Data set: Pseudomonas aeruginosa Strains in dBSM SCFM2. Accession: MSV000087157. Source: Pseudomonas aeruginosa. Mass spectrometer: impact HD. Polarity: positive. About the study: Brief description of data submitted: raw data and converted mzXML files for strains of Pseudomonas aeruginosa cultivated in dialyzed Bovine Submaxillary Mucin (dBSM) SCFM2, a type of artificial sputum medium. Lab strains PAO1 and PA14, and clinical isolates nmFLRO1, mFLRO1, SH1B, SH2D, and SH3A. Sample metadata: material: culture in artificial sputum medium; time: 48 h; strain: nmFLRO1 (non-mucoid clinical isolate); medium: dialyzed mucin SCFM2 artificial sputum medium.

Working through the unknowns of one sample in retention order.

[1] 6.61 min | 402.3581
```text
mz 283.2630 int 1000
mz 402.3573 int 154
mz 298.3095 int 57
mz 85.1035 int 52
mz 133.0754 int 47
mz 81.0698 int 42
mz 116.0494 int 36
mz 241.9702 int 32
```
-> Tentative composition C23H48NO4+. (p = 0.82).
Fragment ions: 402.3573 precursor; 298.3095 C19H40NO+; 283.2630 C18H35O2+; 81.0698 C6H9+

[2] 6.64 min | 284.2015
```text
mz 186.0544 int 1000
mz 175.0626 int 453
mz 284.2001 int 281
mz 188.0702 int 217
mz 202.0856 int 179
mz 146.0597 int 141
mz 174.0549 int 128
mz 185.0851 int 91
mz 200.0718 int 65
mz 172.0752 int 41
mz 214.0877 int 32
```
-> Probably not a sample metabolite as such: calcium adduct ion, CaC13H30N3O+. (p = 0.91)

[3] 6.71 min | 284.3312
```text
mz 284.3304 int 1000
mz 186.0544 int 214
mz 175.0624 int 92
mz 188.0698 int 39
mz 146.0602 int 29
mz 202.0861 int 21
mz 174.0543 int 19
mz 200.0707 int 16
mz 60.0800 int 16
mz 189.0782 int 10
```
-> Tentative composition C19H42N+.

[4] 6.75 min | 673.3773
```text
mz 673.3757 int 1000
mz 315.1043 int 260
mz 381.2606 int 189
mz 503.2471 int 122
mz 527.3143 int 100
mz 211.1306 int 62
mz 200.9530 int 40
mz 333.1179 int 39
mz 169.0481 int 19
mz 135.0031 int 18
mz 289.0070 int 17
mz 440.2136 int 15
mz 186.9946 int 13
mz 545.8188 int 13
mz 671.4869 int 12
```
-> Tentatively Rha-Rha-C10-C10, CCCCCCCC(CC(=O)O)OC(=O)CC(CCCCCCC)OC1OC(C)C(O)C(O)C1OC1OC(C)C(O)C(O)C1O or a related isomer (C32H58O13, [M+Na]+). Class: Fatty Acyls. (p = 0.64).
Fragment ions: 673.3757 precursor; 527.3143 C26H48NaO9+; 503.2471 C24H39O11+; 333.1179 C14H21O9+; 315.1043 C12H20NaO8+; 211.1306 C10H20NaO3+; 169.0481 C8H9O4+
Structure candidates for C32H58O13 [M+Na]+, most likely first: Rha-Rha-C10-C10, CCCCCCCC(CC(=O)O)OC(=O)CC(CCCCCCC)OC1OC(C)C(O)C(O)C1OC1OC(C)C(O)C(O)C1O 0.64; CCCCCCCC(CC(=O)O)OC(=O)CC(CCCCCCC)OC1OC(C)C(O)C(OC2OC(C)C(O)C(O)C2O)C1O 0.06; CCCCCCCC(CC(=O)O)OC(=O)CC(CCCCCCC)OC1(OC2OC(C)C(O)C(O)C2O)COC(C)C(O)C1O 0.05; CCCCCC(C)C(CC(=O)O)OC(=O)CC(OC1OC(C)C(O)C(O)C1OC1OC(C)C(O)C(O)C1O)C(C)CCCCC 0.04; something else 0.21

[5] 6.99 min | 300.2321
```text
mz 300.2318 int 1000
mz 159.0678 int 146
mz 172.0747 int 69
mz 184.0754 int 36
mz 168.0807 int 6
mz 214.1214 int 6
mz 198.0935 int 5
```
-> Tentatively 2-Undecyl-4(1H)-quinolinone, CCCCCCCCCCCc1cc(=O)c2ccccc2[nH]1 or a related isomer (C20H29NO, [M+H]+). Class: Quinolines and derivatives. (p = 0.54).
Fragment ions: 300.2318 precursor; 172.0747 C11H10NO+; 159.0678 C10H9NO+•
Structure candidates for C20H29NO [M+H]+, most likely first: 2-Undecyl-4(1H)-quinolinone, CCCCCCCCCCCc1cc(=O)c2ccccc2[nH]1 0.54; something else 0.46

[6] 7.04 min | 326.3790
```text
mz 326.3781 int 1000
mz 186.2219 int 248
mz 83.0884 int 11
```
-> Tentatively Didecyl-dimethylammonium, CCCCCCCCCC[N+](C)(C)CCCCCCCCCC or a related isomer (C22H48N, [M]+).

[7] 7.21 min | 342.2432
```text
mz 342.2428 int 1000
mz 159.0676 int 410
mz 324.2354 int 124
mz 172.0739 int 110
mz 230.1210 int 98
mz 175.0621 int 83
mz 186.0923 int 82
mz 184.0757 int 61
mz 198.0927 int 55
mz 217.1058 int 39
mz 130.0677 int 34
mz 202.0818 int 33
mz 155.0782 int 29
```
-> The ion is C22H32NO2+. This scan alone may not settle the call. (p = 0.94).
Fragment ions: 342.2428 precursor; 184.0757 C12H10NO+; 175.0621 C10H9NO2+•; 159.0676 C10H9NO+•

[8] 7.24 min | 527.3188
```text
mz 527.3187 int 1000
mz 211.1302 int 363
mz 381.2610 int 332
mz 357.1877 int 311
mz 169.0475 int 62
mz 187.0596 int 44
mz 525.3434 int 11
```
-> Likely Rha-C10-C10, CCCCCCCC(CC(=O)O)OC(=O)CC(CCCCCCC)OC1OC(C)C(O)C(O)C1O or a close isomer (C26H48O9, [M+Na]+). Class: Fatty Acyls. (p = 0.80).
Fragment ions: 527.3187 precursor; 211.1302 C10H20NaO3+; 187.0596 C8H11O5+
Structure candidates for C26H48O9 [M+Na]+, most likely first: Rha-C10-C10, CCCCCCCC(CC(=O)O)OC(=O)CC(CCCCCCC)OC1OC(C)C(O)C(O)C1O 0.80; something else 0.20
